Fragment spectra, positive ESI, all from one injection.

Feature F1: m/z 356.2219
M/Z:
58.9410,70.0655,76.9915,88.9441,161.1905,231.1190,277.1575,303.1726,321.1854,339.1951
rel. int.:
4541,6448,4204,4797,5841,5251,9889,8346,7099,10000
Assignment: The ion is C22H30NO3+. This scan alone may not settle the call. RT = 17.3 min

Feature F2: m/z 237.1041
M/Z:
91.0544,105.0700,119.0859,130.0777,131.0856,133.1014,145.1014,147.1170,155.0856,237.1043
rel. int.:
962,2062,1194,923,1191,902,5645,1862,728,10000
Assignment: Candidate ion formulas, none certain: C14H18ClO+, score 0.72; C13H18O2P+, score 0.17. Assuming C14H18ClO+: fragment formulas: 155.0856 C12H11+, 147.1170 C11H15+, 145.1014 C11H13+, 133.1014 C10H13+, 131.0856 C10H11+, 119.0859 C9H11+, 105.0700 C8H9+, 91.0544 C7H7+. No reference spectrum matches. RT = 17.1 min

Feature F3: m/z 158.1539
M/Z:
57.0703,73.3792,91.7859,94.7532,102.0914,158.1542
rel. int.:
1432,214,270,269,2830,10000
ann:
C4H9+,-,-,-,C5H12NO+ loss of C4H8,C9H20NO+ precursor
Assignment: Ion C9H20NO+, likely [M+H]+ of C9H19NO; structure open. RT = 17.0 min

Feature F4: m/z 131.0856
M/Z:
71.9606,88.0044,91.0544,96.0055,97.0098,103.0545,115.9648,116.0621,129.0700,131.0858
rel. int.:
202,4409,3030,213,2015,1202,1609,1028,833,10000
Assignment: Ion formula probably C10H11+. RT = 16.8 min

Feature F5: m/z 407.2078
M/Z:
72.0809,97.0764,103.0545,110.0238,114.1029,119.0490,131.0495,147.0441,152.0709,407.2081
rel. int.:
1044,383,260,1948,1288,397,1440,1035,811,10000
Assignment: Candidate ion formulas, none certain: C23H27N4O3+, score 0.86. If right, neutral C23H26N4O3, [M+H]+. Assuming C23H27N4O3+: assigned ions: 152.0709 C8H10NO2+, 147.0441 C9H7O2+, 131.0495 C9H7O+, 119.0490 C8H7O+, 114.1029 C5H12N3+, 110.0238 C5H4NO2+, 103.0545 C8H7+, 97.0764 C5H9N2+, 72.0809 C4H10N+. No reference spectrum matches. RT = 15.1 min

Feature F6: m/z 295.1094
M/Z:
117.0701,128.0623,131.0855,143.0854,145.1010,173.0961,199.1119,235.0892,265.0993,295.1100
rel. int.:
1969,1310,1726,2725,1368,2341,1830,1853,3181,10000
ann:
C9H9+,C10H8+•,C10H11+,C11H11+,C11H13+,C12H13O+,C14H15O+ loss of C2H5ClO2,C14H16ClO+ loss of C2H4O2,C15H18ClO2+ loss of CH2O,C16H20ClO3+ precursor
Assignment: Ion formula probably C16H20ClO3+. RT = 17.0 min

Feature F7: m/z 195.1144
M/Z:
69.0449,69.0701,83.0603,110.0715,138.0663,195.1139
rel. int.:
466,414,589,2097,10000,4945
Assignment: Low-mass fragments fit 83.0603 C4H7N2+. Formula: undetermined. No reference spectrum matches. RT = 16.1 min

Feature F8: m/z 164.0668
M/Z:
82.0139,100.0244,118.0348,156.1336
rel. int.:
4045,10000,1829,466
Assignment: Reads as magnesium adduct ion (MgC6H10N3O+). This scan alone may not settle the call. RT = 16.2 min

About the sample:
Source: Camellia sinensis
Acquired on: Thermo Q-Exactive Focus
Study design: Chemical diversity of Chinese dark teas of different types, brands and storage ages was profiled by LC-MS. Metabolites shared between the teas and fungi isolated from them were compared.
Factory: Hunan Baishaxi Tea Factory Co. Ltd
Time: 1 years storage
Material: dark tea leaves
Treatment: Huazhuan brick tea
Project: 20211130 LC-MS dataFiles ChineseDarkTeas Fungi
